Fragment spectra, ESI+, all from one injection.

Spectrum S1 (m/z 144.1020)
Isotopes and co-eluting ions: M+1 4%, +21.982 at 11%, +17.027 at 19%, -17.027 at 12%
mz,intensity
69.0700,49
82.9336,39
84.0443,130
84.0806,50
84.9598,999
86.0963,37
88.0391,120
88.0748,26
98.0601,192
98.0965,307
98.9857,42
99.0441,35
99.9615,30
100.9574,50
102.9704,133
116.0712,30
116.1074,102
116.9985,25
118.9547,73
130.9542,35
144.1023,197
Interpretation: The ion is C7H14NO2+. Retention time: 834 s. CE 32.

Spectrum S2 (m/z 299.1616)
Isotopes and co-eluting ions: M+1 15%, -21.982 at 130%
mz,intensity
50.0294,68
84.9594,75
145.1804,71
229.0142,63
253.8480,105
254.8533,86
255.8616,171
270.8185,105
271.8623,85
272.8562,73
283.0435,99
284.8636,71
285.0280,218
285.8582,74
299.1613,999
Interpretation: The ion is C17H24NaO3+. This scan alone may not settle the call. Retention time: 836 s. CE 32.

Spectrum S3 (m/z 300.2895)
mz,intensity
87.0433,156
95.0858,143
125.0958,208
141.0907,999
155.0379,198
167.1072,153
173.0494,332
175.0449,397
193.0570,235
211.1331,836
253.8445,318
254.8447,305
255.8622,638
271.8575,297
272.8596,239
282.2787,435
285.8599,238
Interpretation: Ion C18H38NO2+, likely [M+H]+ of C18H37NO2; structure open. Much of the strong signal is not assigned to this ion. The spectrum may be mixed. Retention time: 836 s. CE 32.

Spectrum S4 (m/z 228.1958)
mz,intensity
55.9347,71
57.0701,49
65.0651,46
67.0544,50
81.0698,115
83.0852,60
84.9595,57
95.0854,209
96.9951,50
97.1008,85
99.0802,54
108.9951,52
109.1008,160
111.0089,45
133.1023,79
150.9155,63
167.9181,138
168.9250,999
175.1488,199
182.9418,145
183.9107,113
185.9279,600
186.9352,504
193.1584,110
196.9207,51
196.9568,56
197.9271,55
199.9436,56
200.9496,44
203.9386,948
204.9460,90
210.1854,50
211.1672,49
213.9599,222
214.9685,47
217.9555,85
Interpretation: Tentative composition C13H26NO2+. The call may need more than this one scan. Much of the strong signal is not assigned to this ion. The spectrum may be mixed. Retention time: 834 s. CE 32.

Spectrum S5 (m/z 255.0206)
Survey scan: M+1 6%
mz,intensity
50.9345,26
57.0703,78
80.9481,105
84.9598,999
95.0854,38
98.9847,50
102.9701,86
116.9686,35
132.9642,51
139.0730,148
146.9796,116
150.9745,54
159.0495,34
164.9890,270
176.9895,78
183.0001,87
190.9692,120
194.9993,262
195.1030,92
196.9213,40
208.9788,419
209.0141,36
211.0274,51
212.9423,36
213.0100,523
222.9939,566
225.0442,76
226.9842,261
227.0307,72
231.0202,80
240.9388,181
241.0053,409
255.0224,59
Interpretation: Likely calcium adduct ion: CaC6H15O6S+. Confidence 0.57. Retention time: 834 s. CE 32.

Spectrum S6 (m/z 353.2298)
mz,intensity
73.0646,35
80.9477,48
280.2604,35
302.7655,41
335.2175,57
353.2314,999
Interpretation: Tentative composition C18H34NaO5+. This ion alone may not settle the call. The spectrum may be mixed. Retention time: 835 s. CE 32.

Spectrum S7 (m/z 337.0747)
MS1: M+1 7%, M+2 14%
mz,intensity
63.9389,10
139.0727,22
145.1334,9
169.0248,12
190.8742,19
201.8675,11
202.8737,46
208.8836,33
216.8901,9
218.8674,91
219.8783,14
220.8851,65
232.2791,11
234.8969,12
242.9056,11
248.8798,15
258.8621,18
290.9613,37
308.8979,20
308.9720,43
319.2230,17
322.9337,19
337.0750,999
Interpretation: Fragments with one fitting formula: 169.0248 C6H5N2O4+. No formula scored well. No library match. Retention time: 835 s. CE 32.

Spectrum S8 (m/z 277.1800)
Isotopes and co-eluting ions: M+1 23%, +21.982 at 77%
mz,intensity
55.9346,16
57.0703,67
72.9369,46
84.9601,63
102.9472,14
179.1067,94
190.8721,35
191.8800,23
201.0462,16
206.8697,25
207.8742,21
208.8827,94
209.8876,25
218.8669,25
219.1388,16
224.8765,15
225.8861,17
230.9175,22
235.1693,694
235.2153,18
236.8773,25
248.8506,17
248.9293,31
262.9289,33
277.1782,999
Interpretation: Losses from the precursor: C2H2O to 235.1693. Ranked ion formulas (unconfirmed): C17H25O3+, score 0.50. Under C17H25O3+: fragments: 235.1693 C15H23O2+, 179.1067 C11H15O2+, 57.0703 C4H9+. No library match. Retention time: 835 s. CE 32.

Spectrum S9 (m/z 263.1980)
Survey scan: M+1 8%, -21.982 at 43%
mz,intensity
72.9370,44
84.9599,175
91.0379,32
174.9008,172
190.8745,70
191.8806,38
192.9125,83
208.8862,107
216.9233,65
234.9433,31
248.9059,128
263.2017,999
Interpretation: Likely inorganic or metal-containing ion. Confidence 0.80. Retention time: 836 s. CE 32.

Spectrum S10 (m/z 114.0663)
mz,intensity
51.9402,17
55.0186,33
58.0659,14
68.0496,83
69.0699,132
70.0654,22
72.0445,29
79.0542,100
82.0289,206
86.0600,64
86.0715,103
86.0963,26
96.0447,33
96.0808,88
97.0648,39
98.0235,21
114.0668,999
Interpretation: The ion is C4H8N3O+. The spectrum may be mixed. Retention time: 835 s. CE 32.

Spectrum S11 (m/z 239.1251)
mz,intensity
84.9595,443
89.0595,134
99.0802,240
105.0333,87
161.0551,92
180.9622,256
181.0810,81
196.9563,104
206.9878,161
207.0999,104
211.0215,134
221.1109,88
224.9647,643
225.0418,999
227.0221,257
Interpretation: Likely metal adduct ion. Confidence 0.93. The spectrum may be mixed. Retention time: 835 s. CE 32.

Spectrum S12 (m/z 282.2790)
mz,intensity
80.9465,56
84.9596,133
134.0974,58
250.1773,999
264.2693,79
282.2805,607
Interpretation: The ion is C18H36NO+. This scan alone may not settle the call. The spectrum may be mixed. Retention time: 835 s. CE 32.

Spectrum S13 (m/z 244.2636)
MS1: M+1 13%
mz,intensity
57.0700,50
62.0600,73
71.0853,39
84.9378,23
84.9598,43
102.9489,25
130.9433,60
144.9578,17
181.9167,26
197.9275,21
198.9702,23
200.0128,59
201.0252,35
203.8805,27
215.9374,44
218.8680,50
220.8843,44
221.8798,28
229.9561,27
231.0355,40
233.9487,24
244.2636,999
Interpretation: Ion C15H34NO+, likely [M+H]+ of C15H33NO; structure open. Retention time: 834 s. CE 32.

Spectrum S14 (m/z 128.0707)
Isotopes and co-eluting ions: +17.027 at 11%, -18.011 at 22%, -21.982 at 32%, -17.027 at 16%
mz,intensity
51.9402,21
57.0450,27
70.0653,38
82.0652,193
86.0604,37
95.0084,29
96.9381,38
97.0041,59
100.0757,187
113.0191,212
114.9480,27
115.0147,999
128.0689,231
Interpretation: The ion is C6H10NO2+. This scan alone may not settle the call. Much of the strong signal is not assigned to this ion. Retention time: 835 s. CE 32.

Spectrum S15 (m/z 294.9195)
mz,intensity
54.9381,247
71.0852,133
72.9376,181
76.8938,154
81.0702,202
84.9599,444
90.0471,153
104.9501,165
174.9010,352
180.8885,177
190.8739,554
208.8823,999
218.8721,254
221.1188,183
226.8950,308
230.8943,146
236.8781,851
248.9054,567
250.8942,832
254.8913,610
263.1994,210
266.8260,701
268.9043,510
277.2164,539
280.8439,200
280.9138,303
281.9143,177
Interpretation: Likely inorganic or metal-containing ion. Confidence 0.80. The spectrum may be mixed. Retention time: 833 s. CE 32.

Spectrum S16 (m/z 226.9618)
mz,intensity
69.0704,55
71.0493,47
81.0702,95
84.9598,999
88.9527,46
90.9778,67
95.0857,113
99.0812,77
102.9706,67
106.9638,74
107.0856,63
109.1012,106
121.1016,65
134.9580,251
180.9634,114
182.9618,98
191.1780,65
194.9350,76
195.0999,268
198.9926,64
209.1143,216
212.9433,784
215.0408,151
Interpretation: No formula scored well. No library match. The spectrum may be mixed. Retention time: 834 s. CE 32.

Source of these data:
Organism: Homo sapiens
Acquired on: Thermo Q Exactive HF-X Orbitrap
Study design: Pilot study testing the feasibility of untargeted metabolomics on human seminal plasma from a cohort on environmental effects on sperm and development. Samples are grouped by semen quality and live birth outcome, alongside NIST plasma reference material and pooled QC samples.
This injection: birth outcome: Live birth; clinical group: normal semen quality; material: seminal plasma; chromatography: Reversed phase; Acquity UPLC HSS T3 C18 (100 x 2.1mm, 1.8um); seminal quality: NSQ
Project: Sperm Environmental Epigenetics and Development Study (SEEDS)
